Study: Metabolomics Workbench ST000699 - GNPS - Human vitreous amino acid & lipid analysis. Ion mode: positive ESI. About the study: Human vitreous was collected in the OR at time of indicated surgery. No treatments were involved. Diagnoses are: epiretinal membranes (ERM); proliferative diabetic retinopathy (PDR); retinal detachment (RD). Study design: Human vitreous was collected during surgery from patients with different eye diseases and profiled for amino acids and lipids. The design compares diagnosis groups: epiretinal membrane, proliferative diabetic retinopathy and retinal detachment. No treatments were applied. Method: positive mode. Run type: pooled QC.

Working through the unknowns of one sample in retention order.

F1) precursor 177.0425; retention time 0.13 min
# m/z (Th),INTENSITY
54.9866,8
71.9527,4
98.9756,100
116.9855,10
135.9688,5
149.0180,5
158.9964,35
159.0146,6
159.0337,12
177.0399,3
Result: Reads as metal adduct ion.

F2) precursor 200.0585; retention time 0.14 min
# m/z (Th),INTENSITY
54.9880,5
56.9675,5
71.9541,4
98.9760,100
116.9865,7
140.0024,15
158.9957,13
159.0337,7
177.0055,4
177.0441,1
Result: Likely calcium adduct ion: CaC7H14NO3+.

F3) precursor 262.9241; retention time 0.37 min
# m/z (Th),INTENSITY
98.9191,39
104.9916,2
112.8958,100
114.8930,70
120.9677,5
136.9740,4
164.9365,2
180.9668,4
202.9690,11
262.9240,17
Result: Reads as inorganic or metal-containing ion.

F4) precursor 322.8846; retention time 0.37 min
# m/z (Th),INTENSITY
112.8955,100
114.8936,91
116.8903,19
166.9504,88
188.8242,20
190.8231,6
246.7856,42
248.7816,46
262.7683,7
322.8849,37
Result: Reads as inorganic or metal-containing ion.

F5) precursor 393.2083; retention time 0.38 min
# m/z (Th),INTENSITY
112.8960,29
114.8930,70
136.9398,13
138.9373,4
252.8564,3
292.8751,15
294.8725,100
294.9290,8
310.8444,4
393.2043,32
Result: Tentative composition C16H34NaO9+. Another ion of the same compound would help confirm this. Some main peaks are unassigned, so the spectrum may be mixed.

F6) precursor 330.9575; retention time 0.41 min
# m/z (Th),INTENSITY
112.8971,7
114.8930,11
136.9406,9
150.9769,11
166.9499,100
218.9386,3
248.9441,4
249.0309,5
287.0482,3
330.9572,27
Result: Reads as inorganic or metal-containing ion.

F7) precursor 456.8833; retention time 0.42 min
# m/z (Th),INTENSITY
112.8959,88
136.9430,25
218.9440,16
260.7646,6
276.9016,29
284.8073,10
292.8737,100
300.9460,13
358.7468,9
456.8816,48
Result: Reads as inorganic or metal-containing ion.

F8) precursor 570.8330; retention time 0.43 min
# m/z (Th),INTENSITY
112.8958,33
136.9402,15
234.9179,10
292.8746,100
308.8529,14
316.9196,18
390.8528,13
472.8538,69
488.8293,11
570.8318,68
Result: Reads as inorganic or metal-containing ion.

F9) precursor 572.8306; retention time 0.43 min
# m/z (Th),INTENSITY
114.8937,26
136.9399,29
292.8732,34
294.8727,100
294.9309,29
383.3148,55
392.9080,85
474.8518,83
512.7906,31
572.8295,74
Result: Reads as inorganic or metal-containing ion.

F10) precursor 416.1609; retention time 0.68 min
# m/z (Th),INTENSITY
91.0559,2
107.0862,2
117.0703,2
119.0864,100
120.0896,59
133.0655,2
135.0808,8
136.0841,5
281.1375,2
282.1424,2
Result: By mass alone: 119.0864 C9H11+. Formula candidates: C21H23FN3O5+ (score 0.16, explains 97%). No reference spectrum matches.

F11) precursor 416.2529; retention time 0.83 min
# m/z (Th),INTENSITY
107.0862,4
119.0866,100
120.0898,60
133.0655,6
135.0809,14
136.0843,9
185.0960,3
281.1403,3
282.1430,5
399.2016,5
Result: Tentative composition C23H34N3O4+. The call may need more than this one scan.
Possible structures for C23H30N2O4 [M+NH4]+ (probability): CC(C)COC(=O)Nc1ccc(Cc2ccc(NC(=O)OCC(C)C)cc2)cc1: 0.05; CC(C)(C)OC(=O)Nc1ccc(Cc2ccc(NC(=O)OC(C)(C)C)cc2)cc1: 0.05; CCC(C)OC(=O)Nc1ccc(Cc2ccc(NC(=O)OC(C)CC)cc2)cc1: 0.03; CCCCOC(=O)Nc1ccc(Cc2ccc(NC(=O)OCCCC)cc2)cc1: 0.03; something else: 0.84
Annotated peaks: 119.0866 C9H11+; 133.0655 C9H9O+; 135.0809 C9H11O+

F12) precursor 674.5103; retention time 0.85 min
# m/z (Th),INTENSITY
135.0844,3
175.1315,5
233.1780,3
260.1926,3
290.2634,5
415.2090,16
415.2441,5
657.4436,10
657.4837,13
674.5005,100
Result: Losses from the precursor: NH3 to 657.4837. Formula: undetermined. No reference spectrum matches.

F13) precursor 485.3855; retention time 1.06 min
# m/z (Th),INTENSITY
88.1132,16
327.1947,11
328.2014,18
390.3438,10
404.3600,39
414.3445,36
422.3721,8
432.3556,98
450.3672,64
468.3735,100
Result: By mass alone: 88.1132 C5H14N+. Formula: undetermined. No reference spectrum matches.

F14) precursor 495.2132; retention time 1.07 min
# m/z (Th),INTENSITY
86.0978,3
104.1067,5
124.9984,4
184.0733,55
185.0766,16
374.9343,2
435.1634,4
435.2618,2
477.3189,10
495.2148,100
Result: By mass alone: 104.1067 C5H14NO+, 86.0978 C5H12N+. Formula: undetermined. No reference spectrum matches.

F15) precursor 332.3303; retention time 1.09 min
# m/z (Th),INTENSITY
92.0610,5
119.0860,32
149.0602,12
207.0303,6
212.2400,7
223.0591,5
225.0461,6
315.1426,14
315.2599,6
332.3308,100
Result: Tentatively dodecyl-[(4-ethylphenyl)methyl]-dimethylazanium, CCCCCCCCCCCC[N+](C)(C)Cc1ccc(CC)cc1 or a related isomer (C23H42N, [M]+).

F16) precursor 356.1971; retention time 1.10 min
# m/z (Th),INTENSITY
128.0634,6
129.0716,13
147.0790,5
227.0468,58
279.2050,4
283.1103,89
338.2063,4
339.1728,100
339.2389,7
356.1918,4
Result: Losses from the precursor: NH3 to 339.1728. Formula candidates: C20H26N3O3+ (score 0.80, explains 67%). Top candidate: [M+H]+ of C20H25N3O3. If C20H26N3O3+: peaks explained: 339.1728 C20H23N2O3+, 283.1103 C16H15N2O3+, 227.0468 C12H7N2O3+. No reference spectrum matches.

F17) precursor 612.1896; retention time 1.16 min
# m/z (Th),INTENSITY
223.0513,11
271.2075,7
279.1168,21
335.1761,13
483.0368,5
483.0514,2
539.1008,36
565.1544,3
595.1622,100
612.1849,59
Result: Formula candidates: C22H34N3O17+ (score 0.44, explains 100%). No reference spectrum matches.

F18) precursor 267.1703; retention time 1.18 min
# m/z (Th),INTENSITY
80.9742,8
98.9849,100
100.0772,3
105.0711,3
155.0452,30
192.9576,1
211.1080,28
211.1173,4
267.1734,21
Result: Tentatively Tributyl phosphate, CCCCOP(=O)(OCCCC)OCCCC (C12H27O4P, [M+H]+). Likely class: Organic phosphoric acids and derivatives. A better scan would help confirm this.
Possible structures for C12H27O4P [M+H]+ (probability): Tributyl phosphate, CCCCOP(=O)(OCCCC)OCCCC: 0.63; Triisobutyl phosphate, CC(C)COP(=O)(OCC(C)C)OCC(C)C: 0.04; something else: 0.33
Annotated peaks: 80.9742 H2O3P+; 98.9849 H4O4P+; 267.1734 C12H28O4P+ (precursor)

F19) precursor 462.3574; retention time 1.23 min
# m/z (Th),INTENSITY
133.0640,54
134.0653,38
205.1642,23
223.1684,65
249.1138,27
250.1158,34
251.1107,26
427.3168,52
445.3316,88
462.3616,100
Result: Tentative composition C28H48NO4+.

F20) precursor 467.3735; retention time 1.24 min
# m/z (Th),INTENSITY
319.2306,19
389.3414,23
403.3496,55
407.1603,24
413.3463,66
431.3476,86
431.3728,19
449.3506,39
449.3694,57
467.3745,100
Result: Tentative composition C28H51O5+.

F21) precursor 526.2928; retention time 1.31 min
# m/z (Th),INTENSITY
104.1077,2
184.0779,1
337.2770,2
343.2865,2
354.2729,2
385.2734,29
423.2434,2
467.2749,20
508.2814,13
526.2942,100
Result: The ion is C27H45NO7P+.

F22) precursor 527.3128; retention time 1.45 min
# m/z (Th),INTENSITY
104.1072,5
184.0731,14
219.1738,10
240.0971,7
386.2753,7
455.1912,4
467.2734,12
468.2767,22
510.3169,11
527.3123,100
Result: By mass alone: 104.1072 C5H14NO+. Often a marker: 104.1072 (choline); isomers are possible. Formula: undetermined. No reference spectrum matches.

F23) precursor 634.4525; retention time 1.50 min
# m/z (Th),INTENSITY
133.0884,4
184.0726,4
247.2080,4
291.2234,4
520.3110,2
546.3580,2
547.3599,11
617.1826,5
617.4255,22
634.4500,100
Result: Tentatively Nonoxynol-9, CCCCCCCCCc1ccc(OCCOCCOCCOCCOCCOCCOCCOCCOCCO)cc1 or a related isomer (C33H60O10, [M+NH4]+).
Possible structures for C33H60O10 [M+NH4]+ (probability): Nonoxynol-9, CCCCCCCCCc1ccc(OCCOCCOCCOCCOCCOCCOCCOCCOCCO)cc1: 0.34; something else: 0.66
Annotated peaks: 184.0726 C9H12O4+•; 247.2080 C17H27O+; 520.3110 C25H46NO10+; 617.4255 C33H61O10+; 634.4500 C33H64NO10+ (precursor)

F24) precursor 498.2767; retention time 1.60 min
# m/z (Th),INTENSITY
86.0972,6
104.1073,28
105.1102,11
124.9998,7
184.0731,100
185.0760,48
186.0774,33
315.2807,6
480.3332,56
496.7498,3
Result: By mass alone: 104.1073 C5H14NO+, 86.0972 C5H12N+. Often a marker: 104.1073 (choline); isomers are possible. Formula: undetermined. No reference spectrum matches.

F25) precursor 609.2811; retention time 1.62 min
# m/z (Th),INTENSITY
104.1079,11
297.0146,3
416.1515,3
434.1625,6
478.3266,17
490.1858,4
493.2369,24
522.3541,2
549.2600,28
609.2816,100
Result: Losses from the precursor: C2H4O2 to 549.2600. By mass alone: 104.1079 C5H14NO+. Often a marker: 104.1079 (choline); isomers are possible. Formula: undetermined. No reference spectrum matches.

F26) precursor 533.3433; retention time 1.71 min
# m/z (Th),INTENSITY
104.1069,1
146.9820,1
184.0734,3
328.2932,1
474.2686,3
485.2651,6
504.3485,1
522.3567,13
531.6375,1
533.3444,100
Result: Tentative composition C26H54KO8+. Another ion of the same compound would help confirm this.

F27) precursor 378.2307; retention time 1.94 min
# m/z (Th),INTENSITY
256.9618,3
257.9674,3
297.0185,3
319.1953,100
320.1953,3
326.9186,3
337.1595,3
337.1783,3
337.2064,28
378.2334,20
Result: Formula candidates: C18H36NO5S+ (score 0.23, explains 50%). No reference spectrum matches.

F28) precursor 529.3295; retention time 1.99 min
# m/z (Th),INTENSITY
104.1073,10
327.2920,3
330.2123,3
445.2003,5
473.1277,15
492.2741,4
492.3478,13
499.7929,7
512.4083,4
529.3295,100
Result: By mass alone: 104.1073 C5H14NO+. Often a marker: 104.1073 (choline); isomers are possible. Formula: undetermined. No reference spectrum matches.

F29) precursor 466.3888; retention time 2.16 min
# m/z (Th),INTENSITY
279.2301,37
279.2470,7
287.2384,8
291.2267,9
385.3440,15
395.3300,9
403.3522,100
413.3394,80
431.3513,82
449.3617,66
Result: The ion is C28H52NO4+.
Annotated peaks: 395.3300 C28H43O+; 413.3394 C28H45O2+; 431.3513 C28H47O3+; 449.3617 C28H49O4+

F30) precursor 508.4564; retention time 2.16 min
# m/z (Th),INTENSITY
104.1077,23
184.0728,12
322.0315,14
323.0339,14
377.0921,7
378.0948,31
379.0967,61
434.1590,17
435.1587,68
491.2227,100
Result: Tentative composition C28H62NO6+. The call may need more than this one scan.

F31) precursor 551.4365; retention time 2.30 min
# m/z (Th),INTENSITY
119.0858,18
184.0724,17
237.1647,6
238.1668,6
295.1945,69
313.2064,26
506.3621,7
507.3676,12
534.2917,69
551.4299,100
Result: By mass alone: 119.0858 C9H11+. Formula: undetermined. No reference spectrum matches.

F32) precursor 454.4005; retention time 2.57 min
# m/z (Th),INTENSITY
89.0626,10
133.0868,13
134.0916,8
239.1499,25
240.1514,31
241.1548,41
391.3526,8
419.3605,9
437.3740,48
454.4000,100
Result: The ion is C24H54NO6+. What was isolated is the M+2 isotope of that ion.

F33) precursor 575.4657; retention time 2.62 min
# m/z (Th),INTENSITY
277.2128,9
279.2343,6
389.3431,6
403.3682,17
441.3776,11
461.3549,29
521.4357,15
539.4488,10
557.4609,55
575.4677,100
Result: Tentative composition C36H63O5+.
Annotated peaks: 279.2343 C18H31O2+; 389.3431 C26H45O2+; 521.4357 C36H57O2+; 539.4488 C36H59O3+; 557.4609 C36H61O4+; 575.4677 C36H63O5+ (precursor)

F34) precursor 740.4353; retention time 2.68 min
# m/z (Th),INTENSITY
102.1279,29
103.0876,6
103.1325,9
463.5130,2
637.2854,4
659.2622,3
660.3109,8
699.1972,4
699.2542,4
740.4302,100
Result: By mass alone: 103.0876 C4H11N2O+, 102.1279 C6H16N+. Formula: undetermined. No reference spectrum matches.
